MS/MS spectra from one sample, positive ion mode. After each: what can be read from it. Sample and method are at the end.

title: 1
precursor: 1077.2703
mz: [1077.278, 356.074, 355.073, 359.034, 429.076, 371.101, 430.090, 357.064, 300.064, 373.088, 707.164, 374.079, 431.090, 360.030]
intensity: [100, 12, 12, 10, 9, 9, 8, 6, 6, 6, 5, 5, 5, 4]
Likely siloxane background ion. This scan alone may not settle the call. Confidence 0.93. Retention time: 8.5 min.

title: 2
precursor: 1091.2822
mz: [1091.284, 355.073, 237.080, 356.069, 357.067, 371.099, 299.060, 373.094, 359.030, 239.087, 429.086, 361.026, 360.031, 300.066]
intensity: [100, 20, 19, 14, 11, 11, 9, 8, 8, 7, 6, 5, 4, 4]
Likely siloxane background ion. Confidence 0.95. Retention time: 8.5 min.

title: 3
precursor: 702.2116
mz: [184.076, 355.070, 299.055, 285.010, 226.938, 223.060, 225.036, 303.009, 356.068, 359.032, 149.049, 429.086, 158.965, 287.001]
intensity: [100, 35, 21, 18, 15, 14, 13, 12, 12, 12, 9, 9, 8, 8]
Likely siloxane background ion. This scan alone may not settle the call. Confidence 0.93. Retention time: 8.6 min.

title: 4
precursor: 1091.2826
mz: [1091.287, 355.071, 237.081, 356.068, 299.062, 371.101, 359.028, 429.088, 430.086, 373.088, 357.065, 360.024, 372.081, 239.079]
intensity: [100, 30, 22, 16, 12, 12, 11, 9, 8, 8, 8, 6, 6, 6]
Likely siloxane background ion. Confidence 0.95. Retention time: 8.6 min.

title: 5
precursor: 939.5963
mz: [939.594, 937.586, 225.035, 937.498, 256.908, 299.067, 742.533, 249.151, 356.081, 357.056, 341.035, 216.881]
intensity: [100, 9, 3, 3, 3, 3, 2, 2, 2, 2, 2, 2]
Tentative composition C51H88O13P+. This scan alone may not settle the call. Retention time: 8.6 min.

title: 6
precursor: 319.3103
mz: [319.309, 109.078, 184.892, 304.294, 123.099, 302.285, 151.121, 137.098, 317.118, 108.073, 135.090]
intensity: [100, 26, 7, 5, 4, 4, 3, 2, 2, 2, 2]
annotation: ["C21H39N2+ (precursor)", "C6H9N2+", null, null, null, "C21H36N+ (NH3 lost)", null, null, null, null, null]
Tentative composition C21H39N2+. This scan alone may not settle the call. Confidence 0.75. Retention time: 8.7 min.

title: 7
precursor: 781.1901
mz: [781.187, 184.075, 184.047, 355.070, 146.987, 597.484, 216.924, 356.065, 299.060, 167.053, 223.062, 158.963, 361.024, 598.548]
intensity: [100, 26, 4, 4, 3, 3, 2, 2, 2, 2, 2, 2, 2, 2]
Likely siloxane background ion. This scan alone may not settle the call. Confidence 0.93. Retention time: 8.9 min.

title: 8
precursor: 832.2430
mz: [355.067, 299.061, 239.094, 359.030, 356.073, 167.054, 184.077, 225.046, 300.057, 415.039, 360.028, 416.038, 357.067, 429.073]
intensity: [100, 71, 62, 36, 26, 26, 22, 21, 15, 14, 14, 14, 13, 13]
Likely siloxane background ion. Confidence 0.95. Retention time: 8.9 min.

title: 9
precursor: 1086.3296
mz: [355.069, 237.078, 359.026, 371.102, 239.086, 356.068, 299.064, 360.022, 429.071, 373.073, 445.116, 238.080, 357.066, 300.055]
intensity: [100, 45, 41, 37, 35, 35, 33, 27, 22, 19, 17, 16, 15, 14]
Likely siloxane background ion. This scan alone may not settle the call. Confidence 0.90. Retention time: 9.0 min.

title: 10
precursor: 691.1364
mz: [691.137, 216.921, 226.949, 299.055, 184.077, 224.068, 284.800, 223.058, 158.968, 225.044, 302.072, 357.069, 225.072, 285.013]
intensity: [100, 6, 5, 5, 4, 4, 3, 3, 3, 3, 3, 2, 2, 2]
Likely inorganic or metal-containing ion. This scan alone may not settle the call. Confidence 0.78. Retention time: 9.1 min.

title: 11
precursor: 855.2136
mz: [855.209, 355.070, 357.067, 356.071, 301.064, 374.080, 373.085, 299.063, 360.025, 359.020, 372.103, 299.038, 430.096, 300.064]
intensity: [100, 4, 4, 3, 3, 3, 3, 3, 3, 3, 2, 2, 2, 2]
Tentative composition C42H40NaO18+. This scan alone may not settle the call. Confidence 0.71. Retention time: 9.2 min.

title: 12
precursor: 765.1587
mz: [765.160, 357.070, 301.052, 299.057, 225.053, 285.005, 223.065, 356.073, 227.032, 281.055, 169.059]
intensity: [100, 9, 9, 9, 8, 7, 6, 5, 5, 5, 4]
Likely siloxane background ion. This scan alone may not settle the call. Confidence 0.93. Retention time: 9.4 min.

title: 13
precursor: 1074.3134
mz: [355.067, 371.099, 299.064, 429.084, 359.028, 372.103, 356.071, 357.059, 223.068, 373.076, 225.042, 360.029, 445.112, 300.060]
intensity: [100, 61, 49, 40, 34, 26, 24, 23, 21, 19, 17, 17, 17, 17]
Likely siloxane background ion. Confidence 0.95. Retention time: 9.6 min.

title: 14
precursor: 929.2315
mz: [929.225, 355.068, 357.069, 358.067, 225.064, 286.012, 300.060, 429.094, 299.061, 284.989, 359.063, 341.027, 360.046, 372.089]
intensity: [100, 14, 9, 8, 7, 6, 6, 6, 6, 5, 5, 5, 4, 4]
Likely siloxane background ion. This scan alone may not settle the call. Confidence 0.92. Retention time: 9.7 min.

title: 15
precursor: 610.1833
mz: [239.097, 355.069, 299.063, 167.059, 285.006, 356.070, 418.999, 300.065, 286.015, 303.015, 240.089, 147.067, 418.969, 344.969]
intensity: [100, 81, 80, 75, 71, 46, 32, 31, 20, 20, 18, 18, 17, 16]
Likely siloxane background ion. Confidence 0.95. Retention time: 9.7 min.

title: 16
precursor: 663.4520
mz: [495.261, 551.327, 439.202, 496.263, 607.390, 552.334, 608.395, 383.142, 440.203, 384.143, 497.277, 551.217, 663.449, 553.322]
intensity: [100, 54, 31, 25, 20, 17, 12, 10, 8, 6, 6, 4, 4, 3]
Likely Tris(2,4-di-tert-butylphenyl)phosphate, CC(C)(C)c1ccc(OP(=O)(Oc2ccc(C(C)(C)C)cc2C(C)(C)C)Oc2ccc(C(C)(C)C)cc2C(C)(C)C)c(C(C)(C)C)c1 (C42H63O4P, [M+H]+). Retention time: 9.8 min.

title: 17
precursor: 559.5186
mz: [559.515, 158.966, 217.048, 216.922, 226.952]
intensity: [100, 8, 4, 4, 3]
Likely inorganic or metal-containing ion. This scan alone may not settle the call. Confidence 0.75. Retention time: 9.8 min.

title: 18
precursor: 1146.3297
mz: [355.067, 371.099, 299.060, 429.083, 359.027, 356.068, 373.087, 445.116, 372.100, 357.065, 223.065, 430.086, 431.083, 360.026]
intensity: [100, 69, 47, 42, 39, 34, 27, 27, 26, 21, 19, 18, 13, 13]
Likely siloxane background ion. Confidence 0.95. Retention time: 9.9 min.

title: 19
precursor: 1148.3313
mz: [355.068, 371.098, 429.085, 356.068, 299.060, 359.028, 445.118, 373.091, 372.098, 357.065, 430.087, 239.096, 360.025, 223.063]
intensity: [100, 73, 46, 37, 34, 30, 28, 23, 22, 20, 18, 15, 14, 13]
Likely siloxane background ion. Confidence 0.95. Retention time: 10.0 min.

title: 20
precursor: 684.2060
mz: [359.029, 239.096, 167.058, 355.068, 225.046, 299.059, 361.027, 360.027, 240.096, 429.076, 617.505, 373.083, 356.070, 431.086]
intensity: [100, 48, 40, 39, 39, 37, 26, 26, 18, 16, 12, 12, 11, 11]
Likely siloxane background ion. Confidence 0.95. Retention time: 10.2 min.

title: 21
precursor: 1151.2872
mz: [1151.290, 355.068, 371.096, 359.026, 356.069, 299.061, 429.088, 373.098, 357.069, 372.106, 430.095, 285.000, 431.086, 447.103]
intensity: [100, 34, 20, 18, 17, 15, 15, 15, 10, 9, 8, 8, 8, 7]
Likely siloxane background ion. Confidence 0.95. Retention time: 10.5 min.

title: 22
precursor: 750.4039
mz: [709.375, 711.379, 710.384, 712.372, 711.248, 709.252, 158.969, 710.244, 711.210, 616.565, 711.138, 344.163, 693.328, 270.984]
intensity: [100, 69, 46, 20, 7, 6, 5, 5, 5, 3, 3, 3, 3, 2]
Formula candidates: C37H61NNaO13+ (65% of fragment height). Retention time: 10.5 min.

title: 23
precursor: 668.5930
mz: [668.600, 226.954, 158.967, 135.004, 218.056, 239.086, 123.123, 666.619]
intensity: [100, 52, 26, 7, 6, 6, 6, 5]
Tentative composition C44H78NO3+. This scan alone may not settle the call. Retention time: 10.6 min.

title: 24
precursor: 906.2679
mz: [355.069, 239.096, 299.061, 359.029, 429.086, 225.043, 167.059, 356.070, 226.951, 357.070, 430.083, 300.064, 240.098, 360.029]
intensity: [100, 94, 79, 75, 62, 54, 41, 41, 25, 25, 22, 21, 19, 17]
Likely siloxane background ion. Confidence 0.95. Retention time: 10.7 min.

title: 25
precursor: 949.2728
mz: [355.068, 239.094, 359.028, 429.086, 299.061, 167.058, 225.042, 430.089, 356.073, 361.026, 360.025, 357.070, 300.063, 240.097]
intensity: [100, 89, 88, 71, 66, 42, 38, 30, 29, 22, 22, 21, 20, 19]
Likely siloxane background ion. Confidence 0.95. Retention time: 10.8 min.

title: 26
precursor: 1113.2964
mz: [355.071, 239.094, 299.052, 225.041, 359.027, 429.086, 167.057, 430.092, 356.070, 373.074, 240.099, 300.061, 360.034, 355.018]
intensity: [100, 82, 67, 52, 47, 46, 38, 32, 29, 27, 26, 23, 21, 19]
Likely siloxane background ion. Confidence 0.95. Retention time: 11.0 min.

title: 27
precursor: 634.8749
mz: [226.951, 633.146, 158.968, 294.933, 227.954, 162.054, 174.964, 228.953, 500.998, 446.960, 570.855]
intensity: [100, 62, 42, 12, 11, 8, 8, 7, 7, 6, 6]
Likely inorganic or metal-containing ion. Confidence 0.80. Retention time: 11.9 min.

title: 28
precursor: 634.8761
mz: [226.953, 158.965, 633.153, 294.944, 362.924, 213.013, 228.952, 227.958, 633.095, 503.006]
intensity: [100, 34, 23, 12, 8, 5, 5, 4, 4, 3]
Likely inorganic or metal-containing ion. Confidence 0.80. Retention time: 12.0 min.

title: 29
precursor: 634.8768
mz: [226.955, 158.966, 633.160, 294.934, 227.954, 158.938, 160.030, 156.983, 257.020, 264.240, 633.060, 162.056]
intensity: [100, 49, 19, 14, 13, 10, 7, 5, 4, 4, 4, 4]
Likely inorganic or metal-containing ion. Confidence 0.80. Retention time: 12.1 min.

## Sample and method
Source given for the study: animalia
Instrument: maXis
Preparation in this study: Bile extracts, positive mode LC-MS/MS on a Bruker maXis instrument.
Material: bile
Method: positive mode LC-MS/MS, maXis
Title: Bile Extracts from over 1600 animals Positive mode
